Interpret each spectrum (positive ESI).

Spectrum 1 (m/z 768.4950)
70.0654 225
81.0337 53 C5H5O+
87.0441 237 C4H7O2+
89.0597 999 C4H9O2+
95.0492 34
96.0444 45
103.0389 373 C4H7O3+
116.0706 80
126.0549 77
131.0703 60 C6H11O3+
133.0859 592
147.0650 41 C6H11O4+
166.0862 216 C9H12NO2+
177.1122 151 C8H17O4+
180.1020 66 C10H14NO2+
213.1234 603
214.1266 35
216.1231 39
233.1281 39
245.1278 51
263.1389 80
273.1232 49
325.1204 38
355.1328 75
360.1931 45
410.2062 35
447.3468 35
502.1992 45
Call: Ion formula C34H74NO17+; adduct and structure open. Class: Organooxygen compounds. This scan alone may not settle the call. Estimated probability 0.93. Retention time: 3.3 min.

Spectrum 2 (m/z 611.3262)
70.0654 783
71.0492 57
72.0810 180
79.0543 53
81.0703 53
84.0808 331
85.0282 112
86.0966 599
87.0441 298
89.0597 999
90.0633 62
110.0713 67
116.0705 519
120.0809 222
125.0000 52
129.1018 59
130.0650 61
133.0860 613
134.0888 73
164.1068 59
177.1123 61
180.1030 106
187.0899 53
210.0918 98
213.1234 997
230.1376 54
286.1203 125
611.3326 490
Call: Small ions: 130.0650 C9H8N+, 120.0809 C8H10N+, 116.0705 C5H10NO2+, 110.0713 C5H8N3+, 89.0597 C4H9O2+, 87.0441 C4H7O2+, 86.0966 C5H12N+, 85.0282 C4H5O2+, 84.0808 C5H10N+, 81.0703 C6H9+, 79.0543 C6H7+, 72.0810 C4H10N+, 71.0492 C4H7O+, 70.0654 C4H8N+. Often a marker: 120.0809 (phenylalanine immonium), 89.0597 (polyethylene glycol unit), 86.0966 (leucine or isoleucine immonium); isomers are possible. No formula scored well. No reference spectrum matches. Retention time: 3.3 min.

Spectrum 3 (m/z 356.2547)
69.0702 53 C5H9+
70.0654 55 C4H8N+
72.0810 35
84.0809 32
86.0965 392 C5H12N+
89.0597 41
98.0964 999 C6H12N+
99.0997 21
100.1120 317 C6H14N+
116.0706 39
127.1229 26
132.1017 31
133.0860 21
155.1178 212 C8H15N2O+
183.1856 579 C11H23N2+
184.1889 25
211.1805 845 C12H23N2O+
212.1840 48
239.1754 290 C13H23N2O2+
243.1702 63 C12H23N2O3+
Call: Ion formula probably C18H34N3O4+. Estimated probability 0.70. Retention time: 3.3 min.

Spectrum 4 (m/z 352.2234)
70.0654 26
84.0809 24
86.0964 62 C5H12N+
89.0597 22
107.0603 79 C6H7N2+
119.0603 54 C7H7N2+
126.0550 32
133.0760 52
159.0917 40
175.1229 529 C11H15N2+
176.1300 50
177.1385 133 C11H17N2+
193.1334 123 C11H17N2O+
221.1284 28
288.2064 110 C17H26N3O+
334.2121 999 C18H28N3O3+
335.2154 75
352.2230 382 C18H30N3O4+ (precursor)
Call: Ion C18H30N3O4+, likely [M+H]+ of C18H29N3O4; structure open. Class: Carboxylic acids and derivatives. Estimated probability 0.89. Retention time: 3.3 min.

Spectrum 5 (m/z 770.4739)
59.0496 94 C3H7O+
73.0286 23
73.0650 27
87.0441 948 C4H7O2+
88.0474 20
89.0597 999 C4H9O2+
90.0630 38
103.0753 104 C5H11O2+
107.0702 28
113.0596 39
117.0909 21
121.0859 27
131.0703 250 C6H11O3+
133.0859 603
134.0893 25
147.1015 30
175.0965 160 C8H15O4+
177.1121 154 C8H17O4+
207.1224 21
219.1225 39
447.3472 34
Call: Ion formula probably C33H72NO18+. Estimated probability 0.62. Retention time: 3.3 min.

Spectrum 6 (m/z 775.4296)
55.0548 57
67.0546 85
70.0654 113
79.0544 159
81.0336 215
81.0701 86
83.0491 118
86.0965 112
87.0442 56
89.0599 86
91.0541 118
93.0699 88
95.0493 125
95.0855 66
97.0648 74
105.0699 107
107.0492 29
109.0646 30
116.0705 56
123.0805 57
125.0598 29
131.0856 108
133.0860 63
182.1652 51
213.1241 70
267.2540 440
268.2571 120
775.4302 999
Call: Small ions: 131.0856 C10H11+, 125.0598 C7H9O2+, 123.0805 C8H11O+, 116.0705 C5H10NO2+, 107.0492 C7H7O+, 105.0699 C8H9+, 97.0648 C6H9O+, 95.0855 C7H11+, 95.0493 C6H7O+, 93.0699 C7H9+, 91.0541 C7H7+, 89.0599 C4H9O2+, 87.0442 C4H7O2+, 86.0965 C5H12N+, 83.0491 C5H7O+, 81.0701 C6H9+, 81.0336 C5H5O+, 79.0544 C6H7+, 70.0654 C4H8N+, 67.0546 C5H7+, 55.0548 C4H7+. Often a marker: 91.0541 (benzyl or tropylium), 89.0599 (polyethylene glycol unit), 86.0965 (leucine or isoleucine immonium); isomers are possible. No formula scored well. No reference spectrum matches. Retention time: 3.3 min.

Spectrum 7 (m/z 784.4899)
73.0650 25
87.0441 199 C4H7O2+
89.0597 999 C4H9O2+ from *CCOCCO
131.0702 50 C6H11O3+
133.0859 529
175.0965 32
177.1121 120 C8H17O4+ from *CCOCCOCCOCCO
Call: Likely HO-PEG17-OH, OCCOCCOCCOCCOCCOCCOCCOCCOCCOCCOCCOCCOCCOCCOCCOCCOCCO (C34H70O18, [M+NH4]+). Class: Organooxygen compounds. Estimated probability 0.87. Retention time: 3.3 min.
Structure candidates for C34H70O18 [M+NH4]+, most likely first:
HO-PEG17-OH, OCCOCCOCCOCCOCCOCCOCCOCCOCCOCCOCCOCCOCCOCCOCCOCCOCCO (87%)
other (13%)

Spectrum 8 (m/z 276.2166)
56.0499 26 C3H6N+
57.0704 48 C4H9+
70.0654 68 C4H8N+
71.0857 47 C5H11+
72.0810 43 C4H10N+
74.0601 36 C3H8NO+
84.0808 106 C5H10N+
86.0965 228 C5H12N+
88.0757 26 C4H10NO+
93.0699 29 C7H9+
100.0758 37 C5H10NO+
110.0713 23
112.1119 24 C7H14N+
116.0706 35 C5H10NO2+
118.0862 608 C5H12NO2+
120.0808 48 C8H10N+
121.0647 28 C8H9O+
129.1022 26
146.0811 90 C6H12NO3+
164.0918 264 C6H14NO4+
186.1852 35 C11H24NO+
223.1171 28
232.1900 36 C12H26NO3+
234.9515 387
235.9508 31
252.9621 36
257.9673 60
276.2165 999 C14H30NO4+ (precursor)
Call: Ion C14H30NO4+, likely [M]+ of C14H30NO4; structure open. Estimated probability 0.82. Retention time: 3.4 min.
Structure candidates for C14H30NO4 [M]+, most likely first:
CCCCCCCC[N+](CCO)(CCO)CC(=O)O (in silico) (19%)
other (81%)

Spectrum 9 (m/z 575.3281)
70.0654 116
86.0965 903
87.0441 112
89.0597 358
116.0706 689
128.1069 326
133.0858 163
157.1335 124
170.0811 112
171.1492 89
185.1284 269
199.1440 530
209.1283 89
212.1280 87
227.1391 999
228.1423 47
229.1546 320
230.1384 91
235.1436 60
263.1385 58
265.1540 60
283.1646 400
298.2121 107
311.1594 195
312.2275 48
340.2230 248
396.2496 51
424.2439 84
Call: Small ions: 171.1492 C9H19N2O+, 170.0811 C8H12NO3+, 157.1335 C8H17N2O+, 128.1069 C7H14NO+, 116.0706 C5H10NO2+, 89.0597 C4H9O2+, 87.0441 C4H7O2+, 86.0965 C5H12N+, 70.0654 C4H8N+. Often a marker: 89.0597 (polyethylene glycol unit), 86.0965 (leucine or isoleucine immonium); isomers are possible. Candidate ion formulas, none certain: C26H47N4O10+ (score 0.08, explains 100%). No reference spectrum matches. Retention time: 3.4 min.

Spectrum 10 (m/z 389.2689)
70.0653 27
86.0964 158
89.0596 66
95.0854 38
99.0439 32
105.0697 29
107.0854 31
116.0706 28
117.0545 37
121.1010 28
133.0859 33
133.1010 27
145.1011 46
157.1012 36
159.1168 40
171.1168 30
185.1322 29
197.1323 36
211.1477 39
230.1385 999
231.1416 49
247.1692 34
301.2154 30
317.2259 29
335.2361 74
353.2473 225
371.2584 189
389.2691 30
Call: Neutral losses: H2O to 371.2584, 2 H2O to 353.2473. Small ions: 89.0596 C4H9O2+, 86.0964 C5H12N+. Often a marker: 86.0964 (leucine or isoleucine immonium); isomers are possible. No formula scored well. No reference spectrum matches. Retention time: 3.4 min.

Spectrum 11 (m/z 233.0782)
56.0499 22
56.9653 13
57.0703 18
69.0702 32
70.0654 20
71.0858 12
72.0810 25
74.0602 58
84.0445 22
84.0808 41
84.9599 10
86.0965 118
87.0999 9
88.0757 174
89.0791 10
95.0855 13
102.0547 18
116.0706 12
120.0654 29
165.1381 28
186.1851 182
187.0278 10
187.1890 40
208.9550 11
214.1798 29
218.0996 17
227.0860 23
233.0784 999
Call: Small ions: 120.0654 C4H10NO3+, 116.0706 C5H10NO2+, 102.0547 C4H8NO2+, 95.0855 C7H11+, 88.0757 C4H10NO+, 86.0965 C5H12N+, 84.0808 C5H10N+, 84.0445 C4H6NO+, 74.0602 C3H8NO+, 72.0810 C4H10N+, 71.0858 C5H11+, 70.0654 C4H8N+, 69.0702 C5H9+, 57.0703 C4H9+, 56.0499 C3H6N+. Often a marker: 86.0965 (leucine or isoleucine immonium), 84.0808 (lysine or pipecolate immonium); isomers are possible. No formula scored well. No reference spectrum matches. Retention time: 3.4 min.

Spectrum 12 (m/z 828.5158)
73.0650 29
87.0441 222 C4H7O2+
89.0597 999 C4H9O2+ from *CCOCCO
117.0910 26
131.0703 54 C6H11O3+
133.0859 531
175.0964 28
177.1120 117 C8H17O4+ from *CCOCCOCCOCCO
Call: Likely OCCOCCOCCOCCOCCOCCOCCOCCOCCOCCOCCOCCOCCOCCOCCOCCOCCOCCO (C36H74O19, [M+NH4]+). Class: Organooxygen compounds. Estimated probability 0.70. Retention time: 3.4 min.
Structure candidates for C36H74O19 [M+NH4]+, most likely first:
OCCOCCOCCOCCOCCOCCOCCOCCOCCOCCOCCOCCOCCOCCOCCOCCOCCOCCO (70%)
other (30%)

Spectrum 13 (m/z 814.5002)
59.0495 94 C3H7O+
69.0338 23
73.0286 24
73.0650 31
81.0336 28
87.0441 985 C4H7O2+
89.0597 999 C4H9O2+
90.0630 28
95.0491 26
103.0390 21
103.0753 103 C5H11O2+
107.0703 27
113.0596 47 C6H9O2+
117.0909 20
121.0859 26
131.0703 257 C6H11O3+
133.0859 590
134.0892 21
147.1015 32
175.0965 176 C8H15O4+
177.1121 166 C8H17O4+
219.1223 44 C10H19O5+
221.1385 27
447.3472 36
Call: Ion C35H76NO19+, likely [M+NH4]+ of C35H72O19; structure open. This scan alone may not settle the call. Estimated probability 0.84. Retention time: 3.4 min.
Structure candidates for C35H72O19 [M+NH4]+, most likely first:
OCCOCCOCCOCCOCCOCCOCCOCCOCCOCCOCCOCCOCCOCCOCCOCCOCC(O)CO (in silico) (6%)
OCCOCCOCCOCCOCC(COCCOCCOCCO)(COCCOCCOCCOCCO)COCCOCCOCCOCCO (4%)
other (90%)

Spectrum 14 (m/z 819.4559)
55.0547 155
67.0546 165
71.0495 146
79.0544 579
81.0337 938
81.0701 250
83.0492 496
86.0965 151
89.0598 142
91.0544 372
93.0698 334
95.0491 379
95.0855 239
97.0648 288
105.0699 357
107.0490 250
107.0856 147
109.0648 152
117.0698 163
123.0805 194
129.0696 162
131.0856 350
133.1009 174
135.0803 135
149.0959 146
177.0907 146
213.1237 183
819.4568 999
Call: Small ions: 131.0856 C10H11+, 129.0696 C10H9+, 123.0805 C8H11O+, 117.0698 C9H9+, 109.0648 C7H9O+, 107.0856 C8H11+, 107.0490 C7H7O+, 105.0699 C8H9+, 97.0648 C6H9O+, 95.0855 C7H11+, 95.0491 C6H7O+, 93.0698 C7H9+, 91.0544 C7H7+, 89.0598 C4H9O2+, 86.0965 C5H12N+, 83.0492 C5H7O+, 81.0701 C6H9+, 81.0337 C5H5O+, 79.0544 C6H7+, 71.0495 C4H7O+, 67.0546 C5H7+, 55.0547 C4H7+. Often a marker: 91.0544 (benzyl or tropylium), 89.0598 (polyethylene glycol unit), 86.0965 (leucine or isoleucine immonium); isomers are possible. No formula scored well. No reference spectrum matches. Retention time: 3.4 min.

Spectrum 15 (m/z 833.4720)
66.0793 15
67.0547 22 C5H7+
79.0545 90 C6H7+
81.0336 115 C5H5O+
83.0493 42 C5H7O+
89.0598 80 C4H9O2+
91.0541 33 C7H7+
93.0697 27 C7H9+
95.0493 30 C6H7O+
95.0857 32 C7H11+
97.0647 23 C6H9O+
105.0698 32 C8H9+
117.0704 20 C9H9+
119.0861 17 C9H11+
120.1524 19
121.0652 21 C8H9O+
131.0863 26 C10H11+
171.0785 18
213.0529 18
213.1241 36
448.0121 18
602.3948 22
782.7596 21
833.4717 999 C36H74NaO19+ (precursor)
Call: Tentatively OCCOCCOCCOCCOCCOCCOCCOCCOCCOCCOCCOCCOCCOCCOCCOCCOCCOCCO (C36H74O19, [M+Na]+). Class: Organooxygen compounds. This ion alone may not settle the call. Estimated probability 0.64. Retention time: 3.4 min.

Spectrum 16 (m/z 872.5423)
73.0650 30
87.0441 237 C4H7O2+
89.0597 999 C4H9O2+ from *CCOCCO
117.0909 27
131.0703 51 C6H11O3+
133.0859 519
175.0965 32
177.1121 117 C8H17O4+ from *CCOCCOCCOCCO
Call: Likely OCCOCCOCCOCCOCCOCCOCCOCCOCCOCCOCCOCCOCCOCCOCCOCCOCCOCCOCCO (C38H78O20, [M+NH4]+). Class: Organooxygen compounds. Estimated probability 0.73. Retention time: 3.4 min.
Structure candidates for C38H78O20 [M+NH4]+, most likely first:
OCCOCCOCCOCCOCCOCCOCCOCCOCCOCCOCCOCCOCCOCCOCCOCCOCCOCCOCCO (73%)
other (27%)

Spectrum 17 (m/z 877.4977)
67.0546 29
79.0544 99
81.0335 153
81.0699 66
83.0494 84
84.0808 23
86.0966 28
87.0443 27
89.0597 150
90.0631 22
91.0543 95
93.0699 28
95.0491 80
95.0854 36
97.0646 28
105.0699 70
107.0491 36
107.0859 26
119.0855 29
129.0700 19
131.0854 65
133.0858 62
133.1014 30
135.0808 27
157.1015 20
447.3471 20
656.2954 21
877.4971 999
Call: Small ions: 157.1015 C12H13+, 135.0808 C9H11O+, 131.0854 C10H11+, 129.0700 C10H9+, 119.0855 C9H11+, 107.0859 C8H11+, 107.0491 C7H7O+, 105.0699 C8H9+, 95.0854 C7H11+, 95.0491 C6H7O+, 93.0699 C7H9+, 91.0543 C7H7+, 89.0597 C4H9O2+, 87.0443 C4H7O2+, 86.0966 C5H12N+, 84.0808 C5H10N+, 83.0494 C5H7O+, 81.0699 C6H9+, 81.0335 C5H5O+, 79.0544 C6H7+, 67.0546 C5H7+. Often a marker: 91.0543 (benzyl or tropylium), 89.0597 (polyethylene glycol unit), 86.0966 (leucine or isoleucine immonium); isomers are possible. No formula scored well. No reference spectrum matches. Retention time: 3.4 min.

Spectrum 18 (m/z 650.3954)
87.0441 999 C4H7O2+
89.0597 302 C4H9O2+
131.0703 49 C6H11O3+
133.0859 174
177.1122 42 C8H17O4+
219.1227 28
Call: Likely CC(=O)OCCOCCOCCOCCOCCOCCOCCOCCOCCOCCOCCOCCOCCO (C28H56O15, [M+NH4]+). Class: Carboxylic acids and derivatives. Estimated probability 0.75. Retention time: 3.4 min.
Structure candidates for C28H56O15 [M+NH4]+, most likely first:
CC(=O)OCCOCCOCCOCCOCCOCCOCCOCCOCCOCCOCCOCCOCCO (75%)
other (25%)

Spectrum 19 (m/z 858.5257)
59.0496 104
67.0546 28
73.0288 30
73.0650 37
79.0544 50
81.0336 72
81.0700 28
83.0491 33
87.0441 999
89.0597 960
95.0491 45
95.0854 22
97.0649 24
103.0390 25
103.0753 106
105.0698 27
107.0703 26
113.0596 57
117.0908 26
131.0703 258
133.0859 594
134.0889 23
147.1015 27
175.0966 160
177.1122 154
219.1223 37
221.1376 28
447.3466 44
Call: Small ions: 131.0703 C6H11O3+, 113.0596 C6H9O2+, 103.0753 C5H11O2+, 89.0597 C4H9O2+, 87.0441 C4H7O2+, 81.0336 C5H5O+, 59.0496 C3H7O+. Often a marker: 89.0597 (polyethylene glycol unit); isomers are possible. No formula scored well. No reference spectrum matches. Retention time: 3.4 min.

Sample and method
Organism: Homo sapiens
MS platform: Q Exactive
Study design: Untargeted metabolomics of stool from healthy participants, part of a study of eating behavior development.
Material: stool
Extract: ethanol-water (9:1)
Clinical group: healthy
Method: C18 RP-UHPLC, Q Exactive, positive mode
Data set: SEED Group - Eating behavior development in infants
Keywords: Metabolomics
MassIVE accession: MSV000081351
